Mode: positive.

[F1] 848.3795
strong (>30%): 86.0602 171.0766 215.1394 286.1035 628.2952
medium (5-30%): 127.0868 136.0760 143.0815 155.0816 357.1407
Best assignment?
Low-mass fragments fit 171.0766 C7H11N2O3+, 143.0815 C6H11N2O2+, 136.0760 C8H10NO+, 86.0602 C4H8NO+. Often a marker: 136.0760 (tyrosine immonium); isomers are possible. It comes off at 1.9 min.

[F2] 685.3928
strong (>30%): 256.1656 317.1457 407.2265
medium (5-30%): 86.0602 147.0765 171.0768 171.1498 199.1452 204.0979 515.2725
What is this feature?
Low-mass fragments fit 171.1498 C9H19N2O+, 171.0768 C7H11N2O3+, 147.0765 C5H11N2O3+, 86.0602 C4H8NO+. It comes off at 2.0 min.

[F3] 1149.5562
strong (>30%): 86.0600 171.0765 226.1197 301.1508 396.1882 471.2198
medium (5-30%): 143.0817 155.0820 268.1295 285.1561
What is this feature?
Low-mass fragments fit 171.0765 C7H11N2O3+, 143.0817 C6H11N2O2+, 86.0600 C4H8NO+. It comes off at 1.9 min.

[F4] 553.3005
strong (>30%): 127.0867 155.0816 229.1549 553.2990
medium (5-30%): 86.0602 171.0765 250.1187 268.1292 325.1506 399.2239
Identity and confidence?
Likely formula C25H40N6O8 ([M+H]+, ion C25H41N6O8+). Likely class: Polypeptides. This scan alone may not settle the call. It comes off at 1.8 min.
Fragment ions: 86.0602 = C4H8NO+; 171.0765 = C7H11N2O3+; 229.1549 = C11H21N2O3+; 250.1187 = C12H16N3O3+; 268.1292 = C12H18N3O4+; 325.1506 = C14H21N4O5+; 399.2239 = C18H31N4O6+; 553.2990 = C25H41N6O8+ precursor
Chance of each structure for C25H40N6O8 [M+H]+: CCC(C)C(NC(=O)C1CCCN1C(=O)CNC(=O)C1CC(O)CN1C(=O)C1CCCN1C(=O)CN)C(=O)O (in silico) (7%); CC(C)CC(NC(=O)C1CCCN1C(=O)CNC(=O)C1CC(O)CN1C(=O)C1CCCN1C(=O)CN)C(=O)O (in silico) (3%); not listed (90%)

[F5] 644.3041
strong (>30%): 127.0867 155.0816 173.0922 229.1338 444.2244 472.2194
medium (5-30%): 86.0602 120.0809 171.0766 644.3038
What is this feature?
Likely formula C30H41N7O9 ([M+H]+, ion C30H42N7O9+). It comes off at 2.1 min.
Fragment ions: 86.0602 = C4H8NO+; 120.0809 = C8H10N+; 171.0766 = C7H11N2O3+; 173.0922 = C7H13N2O3+; 229.1338 = C14H17N2O+; 472.2194 = C23H30N5O6+; 644.3038 = C30H42N7O9+ precursor

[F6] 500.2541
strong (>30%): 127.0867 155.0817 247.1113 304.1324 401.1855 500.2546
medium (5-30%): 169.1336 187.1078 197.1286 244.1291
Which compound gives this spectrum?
Candidate ion formulas, none certain: C30H34N3O4+ (95% of fragment height). If right, neutral C30H33N3O4, [M+H]+. Under C30H34N3O4+: main product ions: 401.1855 C25H25N2O3+, 304.1324 C20H18NO2+, 247.1113 C18H15O+, 244.1291 C10H18N3O4+, 197.1286 C10H17N2O2+, 187.1078 C8H15N2O3+, 169.1336 C9H17N2O+. It comes off at 1.9 min.

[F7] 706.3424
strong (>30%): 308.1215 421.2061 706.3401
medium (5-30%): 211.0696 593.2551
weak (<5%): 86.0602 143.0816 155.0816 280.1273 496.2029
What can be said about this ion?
Ion formula probably C32H48N7O11+. Another ion of the same compound would help confirm this. It comes off at 2.0 min.
Fragment ions: 86.0602 = C4H8NO+; 421.2061 = C19H33O10+; 496.2029 = C21H30N5O9+; 593.2551 = C26H37N6O10+; 706.3401 = C32H48N7O11+ precursor

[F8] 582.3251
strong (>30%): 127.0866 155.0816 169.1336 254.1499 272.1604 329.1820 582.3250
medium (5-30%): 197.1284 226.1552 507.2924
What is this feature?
Likely formula C26H43N7O8 ([M+H]+, ion C26H44N7O8+). This scan alone may not settle the call. It comes off at 1.9 min.
Fragment ions: 169.1336 = C9H17N2O+; 197.1284 = C10H17N2O2+; 226.1552 = C11H20N3O2+; 254.1499 = C12H20N3O3+; 272.1604 = C12H22N3O4+; 329.1820 = C14H25N4O5+; 507.2924 = C24H39N6O6+ (loss of C2H5NO2); 582.3250 = C26H44N7O8+ precursor
Chance of each structure for C26H43N7O8 [M+H]+: CC(C)C(NC(=O)C1CCCN1C(=O)CN)C(=O)NCC(=O)N1CCCC1C(=O)NC(C(=O)NCC(=O)O)C(C)C (in silico) (15%); not listed (85%)

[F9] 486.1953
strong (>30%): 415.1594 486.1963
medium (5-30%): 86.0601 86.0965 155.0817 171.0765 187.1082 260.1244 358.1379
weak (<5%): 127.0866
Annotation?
Likely formula C21H29N5O7 ([M+Na]+, ion C21H29N5NaO7+). Likely class: Carboxylic acids and derivatives. Another ion of the same compound would help confirm this. It comes off at 1.8 min.
Fragment ions: 86.0601 = C4H8NO+; 86.0965 = C5H12N+; 171.0765 = C7H11N2O3+; 187.1082 = C8H15N2O3+; 260.1244 = C10H18N3O5+; 358.1379 = C16H21N3NaO5+; 415.1594 = C18H24N4NaO6+ (loss of C3H5NO); 486.1963 = C21H29N5NaO7+ precursor

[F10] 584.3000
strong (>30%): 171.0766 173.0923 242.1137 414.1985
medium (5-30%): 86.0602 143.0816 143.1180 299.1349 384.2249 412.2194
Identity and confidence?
Low-mass fragments fit 173.0923 C7H13N2O3+, 171.0766 C7H11N2O3+, 143.1180 C7H15N2O+, 143.0816 C6H11N2O2+, 86.0602 C4H8NO+. It comes off at 1.8 min.

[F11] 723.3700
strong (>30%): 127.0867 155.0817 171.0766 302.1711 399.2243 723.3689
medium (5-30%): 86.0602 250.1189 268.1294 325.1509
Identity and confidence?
Likely formula C32H50N8O11 ([M+H]+, ion C32H51N8O11+). It comes off at 2.1 min.
Fragment ions: 86.0602 = C4H8NO+; 171.0766 = C7H11N2O3+; 250.1189 = C12H16N3O3+; 268.1294 = C12H18N3O4+; 302.1711 = C13H24N3O5+; 325.1509 = C14H21N4O5+; 723.3689 = C32H51N8O11+ precursor
Chance of each structure for C32H50N8O11 [M+H]+: CC(C)CC(NC(=O)CNC(=O)C1CC(O)CN1C(=O)C1CCCN1C(=O)CNC(=O)C1CC(O)CN1C(=O)C1CCCN1C(=O)CN)C(=O)O (in silico) (13%); CCC(C)C(NC(=O)CNC(=O)C1CC(O)CN1C(=O)C1CCCN1C(=O)CNC(=O)C1CC(O)CN1C(=O)C1CCCN1C(=O)CN)C(=O)O (in silico) (3%); not listed (84%)

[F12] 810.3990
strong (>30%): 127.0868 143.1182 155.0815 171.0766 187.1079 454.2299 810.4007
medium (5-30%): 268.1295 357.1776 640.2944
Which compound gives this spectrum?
Ion formula probably C35H56N9O13+. It comes off at 1.9 min.
Fragment ions: 143.1182 = C7H15N2O+; 171.0766 = C7H11N2O3+; 187.1079 = C8H15N2O3+; 268.1295 = C12H18N3O4+; 640.2944 = C27H42N7O11+; 810.4007 = C35H56N9O13+ precursor

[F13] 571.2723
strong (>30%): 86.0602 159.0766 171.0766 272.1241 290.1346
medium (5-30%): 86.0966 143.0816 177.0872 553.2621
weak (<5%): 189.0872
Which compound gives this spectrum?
Likely formula C24H38N6O10 ([M+H]+, ion C24H39N6O10+). It comes off at 2.0 min.
Fragment ions: 86.0602 = C4H8NO+; 86.0966 = C5H12N+; 143.0816 = C6H11N2O2+; 159.0766 = C6H11N2O3+; 171.0766 = C7H11N2O3+; 177.0872 = C6H13N2O4+; 189.0872 = C7H13N2O4+; 272.1241 = C11H18N3O5+; 290.1346 = C11H20N3O6+; 553.2621 = C24H37N6O9+ (loss of H2O)
Chance of each structure for C24H38N6O10 [M+H]+: CC(C)CC(NC(=O)CNC(=O)C1CCC(=O)N1)C(=O)N1CC(O)CC1C(=O)NCC(=O)NC(C(=O)O)C(C)O (in silico) (15%); not listed (85%)

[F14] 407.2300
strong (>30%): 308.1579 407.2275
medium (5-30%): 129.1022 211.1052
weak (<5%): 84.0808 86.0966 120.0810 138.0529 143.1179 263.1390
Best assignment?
Low-mass fragments fit 129.1022 C6H13N2O+, 86.0966 C5H12N+. It comes off at 2.0 min.

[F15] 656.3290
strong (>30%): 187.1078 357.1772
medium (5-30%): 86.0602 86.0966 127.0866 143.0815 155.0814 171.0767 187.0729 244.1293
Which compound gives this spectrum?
Candidate ion formulas, none certain: C33H46N5O9+ (96% of fragment height). Low-mass fragments fit 171.0767 C7H11N2O3+, 143.0815 C6H11N2O2+, 86.0966 C5H12N+, 86.0602 C4H8NO+. It comes off at 1.9 min.

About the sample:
Organism or sample type: Bacillus
Instrument: Q Exactive
Preparation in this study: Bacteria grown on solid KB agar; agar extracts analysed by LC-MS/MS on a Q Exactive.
This injection: time: 48 h
Dataset: Pseud Bac interaction
Keywords: Bacterial interactions
Repository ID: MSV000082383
